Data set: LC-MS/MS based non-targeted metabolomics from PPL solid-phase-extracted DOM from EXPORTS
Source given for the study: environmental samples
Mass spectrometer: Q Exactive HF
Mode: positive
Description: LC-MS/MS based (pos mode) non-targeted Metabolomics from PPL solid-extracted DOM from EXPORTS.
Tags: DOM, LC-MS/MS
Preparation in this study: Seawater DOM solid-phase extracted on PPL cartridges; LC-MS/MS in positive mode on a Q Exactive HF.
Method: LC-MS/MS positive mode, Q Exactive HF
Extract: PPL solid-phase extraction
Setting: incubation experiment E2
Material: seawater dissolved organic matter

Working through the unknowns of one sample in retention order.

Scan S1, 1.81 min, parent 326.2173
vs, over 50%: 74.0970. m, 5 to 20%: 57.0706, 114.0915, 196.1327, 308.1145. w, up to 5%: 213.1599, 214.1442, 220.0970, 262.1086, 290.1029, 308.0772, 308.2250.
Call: Ranked ion formulas (unconfirmed): C14H32NO7+ (score 0.54, explains 46%). Small ions: 114.0915 C6H12NO+, 74.0970 C4H12N+.

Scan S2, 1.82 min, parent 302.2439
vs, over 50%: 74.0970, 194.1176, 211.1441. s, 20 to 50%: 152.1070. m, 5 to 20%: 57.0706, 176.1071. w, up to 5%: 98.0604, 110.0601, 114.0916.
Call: Ion formula probably C15H32N3O3+. Another ion of the same compound would help confirm this. Some main peaks are unassigned, so the spectrum may be mixed.

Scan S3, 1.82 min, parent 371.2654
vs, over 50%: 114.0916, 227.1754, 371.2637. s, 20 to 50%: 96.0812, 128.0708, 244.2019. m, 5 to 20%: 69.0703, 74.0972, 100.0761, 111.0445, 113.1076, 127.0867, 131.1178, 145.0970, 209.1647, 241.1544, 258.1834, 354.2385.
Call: Small ions: 131.1178 C6H15N2O+, 128.0708 C6H10NO2+, 127.0867 C6H11N2O+, 114.0916 C6H12NO+, 113.1076 C6H13N2+, 111.0445 C6H7O2+, 100.0761 C5H10NO+, 96.0812 C6H10N+, 69.0703 C5H9+.

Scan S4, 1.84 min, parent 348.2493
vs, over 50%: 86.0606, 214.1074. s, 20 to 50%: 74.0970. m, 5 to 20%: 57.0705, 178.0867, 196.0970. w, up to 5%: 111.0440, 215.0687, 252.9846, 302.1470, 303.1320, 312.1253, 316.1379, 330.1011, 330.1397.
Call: Ion formula probably C16H34N3O5+. Another ion of the same compound would help confirm this. Confidence 0.76.
Peak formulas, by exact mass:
  57.0705 C4H9+
  74.0970 C4H12N+
  86.0606 C4H8NO+
  178.0867 C10H12NO2+ loss of C6H22N2O3

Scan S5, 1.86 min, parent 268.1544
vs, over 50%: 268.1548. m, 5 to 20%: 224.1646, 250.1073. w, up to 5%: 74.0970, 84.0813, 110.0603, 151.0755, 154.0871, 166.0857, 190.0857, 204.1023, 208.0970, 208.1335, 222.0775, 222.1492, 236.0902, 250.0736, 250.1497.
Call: Composition C14H22NO4+; not identified further. Confidence 0.99.
Peak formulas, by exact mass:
  74.0970 C4H12N+ loss of C10H10O4
  84.0813 C5H10N+ loss of C9H12O4
  110.0603 C6H8NO+ loss of C8H14O3
  151.0755 C9H11O2+ loss of C5H11NO2
  154.0871 C8H12NO2+ loss of C6H10O2
  204.1023 C12H14NO2+ loss of C2H8O2
  208.0970 C11H14NO3+ loss of C3H8O
  208.1335 C12H18NO2+ loss of C2H4O2
  222.1492 C13H20NO2+ loss of CH2O2
  224.1646 C13H22NO2+ loss of CO2
  268.1548 C14H22NO4+ (precursor)

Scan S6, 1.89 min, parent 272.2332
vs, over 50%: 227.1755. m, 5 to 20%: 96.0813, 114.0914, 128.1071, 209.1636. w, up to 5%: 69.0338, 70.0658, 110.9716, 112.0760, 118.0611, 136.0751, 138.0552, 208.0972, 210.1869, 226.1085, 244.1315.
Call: Ion formula probably C14H30N3O2+. This spectrum alone may not be enough to confirm it. Confidence 0.54.
Peak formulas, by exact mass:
  96.0813 C6H10N+ loss of C8H20N2O2
  114.0914 C6H12NO+ loss of C8H18N2O
  128.1071 C7H14NO+ loss of C7H16N2O
  227.1755 C12H23N2O2+ loss of C2H7N

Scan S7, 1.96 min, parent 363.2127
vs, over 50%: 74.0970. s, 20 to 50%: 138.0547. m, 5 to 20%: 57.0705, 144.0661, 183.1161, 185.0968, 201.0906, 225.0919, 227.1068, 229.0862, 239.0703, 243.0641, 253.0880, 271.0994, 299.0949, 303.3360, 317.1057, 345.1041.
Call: Ranked ion formulas (unconfirmed): C16H31N2O7+ (score 0.09, explains 33%). Small ions: 144.0661 C6H10NO3+, 74.0970 C4H12N+, 57.0705 C4H9+.

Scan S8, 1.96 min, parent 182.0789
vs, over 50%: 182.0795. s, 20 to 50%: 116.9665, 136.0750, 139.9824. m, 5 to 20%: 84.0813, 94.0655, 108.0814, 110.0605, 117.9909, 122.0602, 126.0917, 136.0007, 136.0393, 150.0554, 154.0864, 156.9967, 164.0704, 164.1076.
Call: Composition C7H13NNaO3+; not identified further. Another ion of the same compound would help confirm this.

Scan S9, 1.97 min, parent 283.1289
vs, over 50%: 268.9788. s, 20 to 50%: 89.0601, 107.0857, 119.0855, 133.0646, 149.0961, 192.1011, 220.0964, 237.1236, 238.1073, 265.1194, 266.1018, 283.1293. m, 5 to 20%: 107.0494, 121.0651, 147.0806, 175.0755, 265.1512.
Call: Ion formula probably C13H19N2O5+. Confidence 0.55.
Peak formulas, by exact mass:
  89.0601 C4H9O2+ loss of C9H10N2O3
  107.0494 C7H7O+ loss of C6H12N2O4
  107.0857 C8H11+ loss of C5H8N2O5
  119.0855 C9H11+ loss of C4H8N2O5
  121.0651 C8H9O+ loss of C5H10N2O4
  133.0646 C9H9O+ loss of C4H10N2O4
  147.0806 C10H11O+ loss of C3H8N2O4
  149.0961 C10H13O+ loss of C3H6N2O4
  175.0755 C11H11O2+ loss of C2H8N2O3
  237.1236 C12H17N2O3+ loss of CH2O2
  238.1073 C12H16NO4+ loss of CH3NO
  265.1194 C13H17N2O4+ loss of H2O
  283.1293 C13H19N2O5+ (precursor)

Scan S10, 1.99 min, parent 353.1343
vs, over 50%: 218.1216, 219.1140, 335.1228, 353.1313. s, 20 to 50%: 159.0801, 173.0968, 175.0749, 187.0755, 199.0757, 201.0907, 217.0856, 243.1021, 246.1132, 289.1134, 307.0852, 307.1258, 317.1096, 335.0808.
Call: Ion formula probably C16H21N2O7+. This scan alone may not settle the call. Confidence 0.81.
Peak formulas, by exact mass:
  159.0801 C11H11O+ loss of C5H10N2O6
  173.0968 C12H13O+ loss of C4H8N2O6
  175.0749 C11H11O2+ loss of C5H10N2O5
  187.0755 C12H11O2+ loss of C4H10N2O5
  199.0757 C13H11O2+ loss of C3H10N2O5
  201.0907 C13H13O2+ loss of C3H8N2O5
  219.1140 C12H15N2O2+ loss of C4H6O5
  243.1021 C15H15O3+ loss of CH6N2O4
  246.1132 C14H16NO3+ loss of C2H5NO4
  353.1313 C16H21N2O7+ (precursor)

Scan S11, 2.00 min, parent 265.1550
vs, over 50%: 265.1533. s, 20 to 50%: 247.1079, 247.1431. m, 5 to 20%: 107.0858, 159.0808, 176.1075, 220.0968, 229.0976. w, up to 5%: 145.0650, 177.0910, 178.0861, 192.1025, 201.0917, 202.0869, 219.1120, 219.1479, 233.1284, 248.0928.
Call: Losses from the precursor: CH4O to 233.1284, C2H7N to 220.0968. Small ions: 145.0650 C10H9O+, 107.0858 C8H11+.

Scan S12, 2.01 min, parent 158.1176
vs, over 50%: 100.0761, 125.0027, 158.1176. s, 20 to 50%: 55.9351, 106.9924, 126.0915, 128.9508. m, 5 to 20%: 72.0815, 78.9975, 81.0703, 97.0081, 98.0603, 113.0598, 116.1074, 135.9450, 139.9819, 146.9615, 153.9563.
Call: Ion C8H16NO2+, likely [M+H]+ of C8H15NO2; structure open.

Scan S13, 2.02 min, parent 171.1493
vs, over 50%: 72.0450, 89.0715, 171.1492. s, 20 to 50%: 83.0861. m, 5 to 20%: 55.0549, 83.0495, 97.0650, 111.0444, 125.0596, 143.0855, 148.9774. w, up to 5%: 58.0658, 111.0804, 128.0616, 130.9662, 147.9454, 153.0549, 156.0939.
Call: Tentatively 3-Cyclohexyl-1,1-dimethylurea, CN(C)C(=O)NC1CCCCC1 (C9H18N2O, [M+H]+). Confidence 0.64.
Peak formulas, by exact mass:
  55.0549 C4H7+ loss of C5H12N2O
  72.0450 C3H6NO+ loss of C6H13N
  83.0495 C5H7O+ loss of C4H12N2
  83.0861 C6H11+ loss of C3H8N2O
  89.0715 C3H9N2O+ loss of C6H10
  97.0650 C6H9O+ loss of C3H10N2
  171.1492 C9H19N2O+ (precursor)
Chance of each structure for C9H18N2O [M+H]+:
  3-Cyclohexyl-1,1-dimethylurea, CN(C)C(=O)NC1CCCCC1, p=0.64
  other, p=0.36

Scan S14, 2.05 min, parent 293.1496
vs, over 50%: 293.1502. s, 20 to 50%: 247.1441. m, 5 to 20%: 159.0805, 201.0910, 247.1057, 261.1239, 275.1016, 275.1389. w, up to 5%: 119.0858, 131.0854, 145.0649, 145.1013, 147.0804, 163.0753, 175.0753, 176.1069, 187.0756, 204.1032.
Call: Ion C15H21N2O4+, likely [M+H]+ of C15H20N2O4; structure open. This scan alone may not settle the call. Confidence 0.75.
Peak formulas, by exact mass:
  119.0858 C9H11+ loss of C6H10N2O4
  131.0854 C10H11+ loss of C5H10N2O4
  145.0649 C10H9O+ loss of C5H12N2O3
  145.1013 C11H13+ loss of C4H8N2O4
  147.0804 C10H11O+ loss of C5H10N2O3
  159.0805 C11H11O+ loss of C4H10N2O3
  163.0753 C10H11O2+ loss of C5H10N2O2
  175.0753 C11H11O2+ loss of C4H10N2O2
  176.1069 C11H14NO+ loss of C4H7NO3
  187.0756 C12H11O2+ loss of C3H10N2O2
  201.0910 C13H13O2+ loss of C2H8N2O2
  204.1032 C12H14NO2+ loss of C3H7NO2
  247.1441 C14H19N2O2+ loss of CH2O2
  261.1239 C14H17N2O3+ loss of CH4O
  275.1389 C15H19N2O3+ loss of H2O
  293.1502 C15H21N2O4+ (precursor)
Chance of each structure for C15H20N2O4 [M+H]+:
  Epiderstatin, CC1CC(C)C(O)=NC1=CC(=O)CC1CC(=O)N=C(O)C1, p=0.38
  CN1C(=O)C(=CC2=C(O)C(C)(C)N(C)C2=O)C(=O)C1(C)C, p=0.04
  O=C(O)C(Cc1ccc(O)cc1)NC(=O)C1CCCCN1, p=0.03
  other, p=0.55

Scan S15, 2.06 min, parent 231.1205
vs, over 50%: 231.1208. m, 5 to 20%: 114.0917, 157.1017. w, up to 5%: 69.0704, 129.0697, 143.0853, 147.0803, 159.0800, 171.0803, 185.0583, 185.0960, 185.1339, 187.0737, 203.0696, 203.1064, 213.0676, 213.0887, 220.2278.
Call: Composition C9H20NaO5+; not identified further. Another ion of the same compound would help confirm this.

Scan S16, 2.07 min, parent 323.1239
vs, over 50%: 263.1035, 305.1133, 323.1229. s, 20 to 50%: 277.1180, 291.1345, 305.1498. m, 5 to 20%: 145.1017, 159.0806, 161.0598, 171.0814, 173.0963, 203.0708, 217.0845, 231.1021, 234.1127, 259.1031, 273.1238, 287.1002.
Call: Composition C15H19N2O6+; not identified further. This scan alone may not settle the call. Confidence 0.97.
Peak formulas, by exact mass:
  145.1017 C11H13+ loss of C4H6N2O6
  159.0806 C11H11O+ loss of C4H8N2O5
  161.0598 C10H9O2+ loss of C5H10N2O4
  171.0814 C12H11O+ loss of C3H8N2O5
  173.0963 C12H13O+ loss of C3H6N2O5
  203.0708 C12H11O3+ loss of C3H8N2O3
  231.1021 C14H15O3+ loss of CH4N2O3
  234.1127 C13H16NO3+ loss of C2H3NO3
  263.1035 C13H15N2O4+ loss of C2H4O2
  305.1133 C15H17N2O5+ loss of H2O
  323.1229 C15H19N2O6+ (precursor)

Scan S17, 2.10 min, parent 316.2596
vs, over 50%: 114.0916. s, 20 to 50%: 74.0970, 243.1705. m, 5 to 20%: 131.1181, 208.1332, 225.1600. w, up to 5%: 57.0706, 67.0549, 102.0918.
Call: Ranked ion formulas (unconfirmed): C16H34N3O3+ (score 0.83, explains 77%). The first would be C16H33N3O3 as [M+H]+. Assuming C16H34N3O3+: assigned ions: 243.1705 C12H23N2O3+, 131.1181 C6H15N2O+, 114.0916 C6H12NO+, 74.0970 C4H12N+, 67.0549 C5H7+.

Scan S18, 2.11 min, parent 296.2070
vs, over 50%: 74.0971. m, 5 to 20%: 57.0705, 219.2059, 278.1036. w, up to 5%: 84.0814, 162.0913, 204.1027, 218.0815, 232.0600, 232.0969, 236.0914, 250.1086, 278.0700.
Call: Ranked ion formulas (unconfirmed): C13H30NO6+ (score 0.34, explains 37%). Small ions: 74.0971 C4H12N+, 57.0705 C4H9+.

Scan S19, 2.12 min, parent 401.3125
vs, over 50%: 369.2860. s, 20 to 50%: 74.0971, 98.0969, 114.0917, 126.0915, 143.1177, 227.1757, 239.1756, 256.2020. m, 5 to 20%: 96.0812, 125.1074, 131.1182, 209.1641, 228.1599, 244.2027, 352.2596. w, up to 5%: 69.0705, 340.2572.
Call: Ion C20H41N4O4+, likely [M+H]+ of C20H40N4O4; structure open. Confidence 0.88.
Peak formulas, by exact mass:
  69.0705 C5H9+
  74.0971 C4H12N+
  96.0812 C6H10N+
  98.0969 C6H12N+
  114.0917 C6H12NO+
  125.1074 C7H13N2+
  126.0915 C7H12NO+
  131.1182 C6H15N2O+
  143.1177 C7H15N2O+
  227.1757 C12H23N2O2+ loss of C8H18N2O2
  228.1599 C12H22NO3+ loss of C8H19N3O
  239.1756 C13H23N2O2+ loss of C7H18N2O2
  244.2027 C12H26N3O2+ loss of C8H15NO2
  256.2020 C13H26N3O2+ loss of C7H15NO2
  352.2596 C19H34N3O3+ loss of CH7NO

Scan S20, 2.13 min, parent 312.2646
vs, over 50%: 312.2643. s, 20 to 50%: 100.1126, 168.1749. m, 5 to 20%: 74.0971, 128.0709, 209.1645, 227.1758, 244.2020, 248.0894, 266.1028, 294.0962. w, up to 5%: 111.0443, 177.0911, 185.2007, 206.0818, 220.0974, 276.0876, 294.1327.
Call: Ion formula probably C17H34N3O2+. Confidence 0.82.
Peak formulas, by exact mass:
  74.0971 C4H12N+
  100.1126 C6H14N+
  111.0443 C6H7O2+
  128.0709 C6H10NO2+ loss of C11H24N2
  168.1749 C11H22N+ loss of C6H12N2O2
  209.1645 C12H21N2O+ loss of C5H13NO
  227.1758 C12H23N2O2+ loss of C5H11N
  244.2020 C12H26N3O2+ loss of C5H8
  312.2643 C17H34N3O2+ (precursor)

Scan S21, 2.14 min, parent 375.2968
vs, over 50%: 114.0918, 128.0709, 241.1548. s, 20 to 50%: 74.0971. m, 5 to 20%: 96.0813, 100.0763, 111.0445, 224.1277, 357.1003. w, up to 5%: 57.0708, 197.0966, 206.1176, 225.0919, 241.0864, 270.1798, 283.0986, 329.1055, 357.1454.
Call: Ion formula probably C18H39N4O4+. Another ion of the same compound would help confirm this. Confidence 0.88.
Peak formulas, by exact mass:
  74.0971 C4H12N+
  96.0813 C6H10N+
  100.0763 C5H10NO+
  111.0445 C6H7O2+
  114.0918 C6H12NO+
  128.0709 C6H10NO2+
  206.1176 C12H16NO2+ loss of C6H23N3O2

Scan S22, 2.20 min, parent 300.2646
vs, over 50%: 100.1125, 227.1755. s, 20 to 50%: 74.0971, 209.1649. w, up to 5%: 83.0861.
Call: Ranked ion formulas (unconfirmed): C16H34N3O2+ (score 0.79, explains 78%). The first would be C16H33N3O2 as [M+H]+. Assuming C16H34N3O2+: main product ions: 227.1755 C12H23N2O2+, 100.1125 C6H14N+, 74.0971 C4H12N+.

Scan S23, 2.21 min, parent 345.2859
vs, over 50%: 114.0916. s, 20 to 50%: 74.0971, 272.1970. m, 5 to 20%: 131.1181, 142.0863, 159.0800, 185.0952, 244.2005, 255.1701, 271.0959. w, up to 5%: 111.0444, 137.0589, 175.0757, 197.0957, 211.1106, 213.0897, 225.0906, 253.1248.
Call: Ranked ion formulas (unconfirmed): C17H37N4O3+ (score 0.24, explains 66%). Small ions: 142.0863 C7H12NO2+, 131.1181 C6H15N2O+, 114.0916 C6H12NO+, 74.0971 C4H12N+.

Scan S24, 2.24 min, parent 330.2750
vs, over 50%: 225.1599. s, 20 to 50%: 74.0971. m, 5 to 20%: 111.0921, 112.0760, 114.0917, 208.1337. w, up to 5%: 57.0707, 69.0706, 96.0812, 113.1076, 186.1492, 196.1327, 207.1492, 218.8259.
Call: Ion formula probably C17H36N3O3+. Another ion of the same compound would help confirm this. Some main peaks are unassigned, so the spectrum may be mixed.

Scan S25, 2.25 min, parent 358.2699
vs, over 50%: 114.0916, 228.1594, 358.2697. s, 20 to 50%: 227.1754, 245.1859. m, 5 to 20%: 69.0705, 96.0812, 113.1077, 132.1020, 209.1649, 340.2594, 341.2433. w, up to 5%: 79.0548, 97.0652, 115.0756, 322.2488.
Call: [M+H]+ of C18H35N3O4, probably 6-[6-(6-aminohexanoylamino)hexanoylamino]hexanoic acid, NCCCCCC(=O)NCCCCCC(=O)NCCCCCC(=O)O. Confidence 0.71.
Peak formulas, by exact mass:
  69.0705 C5H9+
  96.0812 C6H10N+
  113.1077 C6H13N2+
  114.0916 C6H12NO+ (*C(=O)CCCCCN)
  132.1020 C6H14NO2+ (*NCCCCCC(=O)O)
  209.1649 C12H21N2O+ loss of C6H15NO3
  227.1754 C12H23N2O2+ (*C(=O)CCCCCNC(=O)CCCCCN)
  228.1594 C12H22NO3+ (*CCCCCC(=O)NCCCCCC(=O)O)
  245.1859 C12H25N2O3+ (*NCCCCCC(=O)NCCCCCC(=O)O)
  358.2697 C18H36N3O4+ (precursor)
Chance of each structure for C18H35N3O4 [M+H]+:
  6-[6-(6-aminohexanoylamino)hexanoylamino]hexanoic acid, NCCCCCC(=O)NCCCCCC(=O)NCCCCCC(=O)O, p=0.71
  other, p=0.29
